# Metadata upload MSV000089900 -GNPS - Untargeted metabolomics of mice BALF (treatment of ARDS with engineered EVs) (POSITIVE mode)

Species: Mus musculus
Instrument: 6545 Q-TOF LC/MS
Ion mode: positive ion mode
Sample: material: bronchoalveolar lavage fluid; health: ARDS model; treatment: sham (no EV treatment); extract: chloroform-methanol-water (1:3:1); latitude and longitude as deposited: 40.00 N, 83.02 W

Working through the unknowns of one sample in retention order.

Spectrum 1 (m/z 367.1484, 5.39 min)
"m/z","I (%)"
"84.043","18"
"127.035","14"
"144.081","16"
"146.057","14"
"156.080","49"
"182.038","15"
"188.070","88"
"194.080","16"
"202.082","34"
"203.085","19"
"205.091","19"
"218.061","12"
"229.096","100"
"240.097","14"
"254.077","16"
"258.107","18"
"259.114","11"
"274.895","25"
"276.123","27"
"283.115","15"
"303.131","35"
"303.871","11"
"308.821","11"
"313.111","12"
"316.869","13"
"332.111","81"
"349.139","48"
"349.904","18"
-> Tentatively 1-beta-D-Glucopyranosyl-L-tryptophan, NC(Cc1cn(C2OC(CO)C(O)C(O)C2O)c2ccccc12)C(=O)O (C17H22N2O7, [M+H]+).
Fragment ions: 349.139 C17H21N2O6+ (loss of H2O); 332.111 C17H18NO6+ (loss of H2O + NH3); 303.131 C13H21NO7+•; 283.115 C14H19O6+ (loss of C3H4N2O); 276.123 C15H18NO4+ (loss of C2H5NO3); 258.107 C12H18O6+•; 254.077 C12H14O6+•; 240.097 C12H16O5+•; 229.096 C13H13N2O2+; 203.085 C16H11+; 194.080 C10H12NO3+; 188.070 C11H10NO2+; 156.080 C11H10N+; 84.043 C4H6NO+
Ranked candidates for C17H22N2O7 [M+H]+: 1-beta-D-Glucopyranosyl-L-tryptophan, NC(Cc1cn(C2OC(CO)C(O)C(O)C2O)c2ccccc12)C(=O)O, p=52%; Tryptophan 2-C-mannoside, NC(Cc1c(C2OC(CO)C(O)C(O)C2O)[nH]c2ccccc12)C(=O)O, p=14%; O=C(O)C1Cc2c([nH]c3ccccc23)C(C(O)C(O)C(O)C(O)CO)N1, p=6%; NC(Cc1c[nH]c2ccccc12)C(=O)OCC1OC(O)C(O)C(O)C1O, p=4%; NC(Cc1c[nH]c2ccccc12)C(=O)OC1C(O)OC(CO)C(O)C1O, p=4%; none of these, p=20%

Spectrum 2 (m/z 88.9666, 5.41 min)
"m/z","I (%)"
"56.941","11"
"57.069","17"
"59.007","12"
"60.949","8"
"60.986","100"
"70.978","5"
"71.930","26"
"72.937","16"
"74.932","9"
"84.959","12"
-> Reads as inorganic or metal-containing ion.

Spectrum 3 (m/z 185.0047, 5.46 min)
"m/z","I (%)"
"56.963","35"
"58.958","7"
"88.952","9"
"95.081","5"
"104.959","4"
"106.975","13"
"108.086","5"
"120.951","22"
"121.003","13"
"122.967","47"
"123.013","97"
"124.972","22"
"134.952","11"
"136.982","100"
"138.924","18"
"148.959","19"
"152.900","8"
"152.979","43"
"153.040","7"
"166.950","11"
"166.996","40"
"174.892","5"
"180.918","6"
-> Reads as inorganic or metal-containing ion. This scan alone may not settle the call.

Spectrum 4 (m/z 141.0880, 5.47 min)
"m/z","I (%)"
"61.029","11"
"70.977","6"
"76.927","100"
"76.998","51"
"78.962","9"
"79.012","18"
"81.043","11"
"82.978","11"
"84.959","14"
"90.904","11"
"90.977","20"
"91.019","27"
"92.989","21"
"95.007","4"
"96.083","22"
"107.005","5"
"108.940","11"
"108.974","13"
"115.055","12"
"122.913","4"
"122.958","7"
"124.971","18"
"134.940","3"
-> No formula scored well. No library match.

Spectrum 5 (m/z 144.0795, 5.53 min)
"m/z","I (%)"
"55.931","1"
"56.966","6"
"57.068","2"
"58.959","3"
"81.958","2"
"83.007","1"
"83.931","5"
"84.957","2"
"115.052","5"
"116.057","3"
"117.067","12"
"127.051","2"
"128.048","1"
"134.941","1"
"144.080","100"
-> The ion is C10H10N+. This scan alone may not settle the call.

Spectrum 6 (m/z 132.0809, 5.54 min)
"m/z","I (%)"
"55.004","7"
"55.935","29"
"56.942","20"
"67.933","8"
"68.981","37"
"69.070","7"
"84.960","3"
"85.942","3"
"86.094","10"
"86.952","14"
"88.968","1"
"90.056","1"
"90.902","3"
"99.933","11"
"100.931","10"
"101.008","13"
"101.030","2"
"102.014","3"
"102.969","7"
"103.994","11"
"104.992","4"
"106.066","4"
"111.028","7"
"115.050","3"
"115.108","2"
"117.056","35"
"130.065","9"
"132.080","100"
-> The ion is C9H10N+.

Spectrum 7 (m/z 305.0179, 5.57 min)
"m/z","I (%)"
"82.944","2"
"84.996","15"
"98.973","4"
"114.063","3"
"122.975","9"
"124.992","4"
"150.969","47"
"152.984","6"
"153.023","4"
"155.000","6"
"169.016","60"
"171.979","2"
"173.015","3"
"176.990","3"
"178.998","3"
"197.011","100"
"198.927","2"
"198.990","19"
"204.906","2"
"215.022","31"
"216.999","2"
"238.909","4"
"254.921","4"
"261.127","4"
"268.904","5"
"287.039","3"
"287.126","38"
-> Candidate ion formulas, none certain: C8H9N4O7S+, score 0.14. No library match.

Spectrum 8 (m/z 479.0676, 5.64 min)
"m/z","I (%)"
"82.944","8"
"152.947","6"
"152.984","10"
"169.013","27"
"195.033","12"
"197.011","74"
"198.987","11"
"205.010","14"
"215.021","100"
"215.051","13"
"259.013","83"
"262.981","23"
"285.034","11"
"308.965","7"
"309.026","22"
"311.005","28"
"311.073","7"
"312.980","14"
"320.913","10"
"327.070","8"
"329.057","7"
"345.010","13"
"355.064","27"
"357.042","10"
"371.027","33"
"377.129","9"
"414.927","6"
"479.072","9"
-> Candidate ion formulas, none certain: C19H19N4O7S2+, score 0.19. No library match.
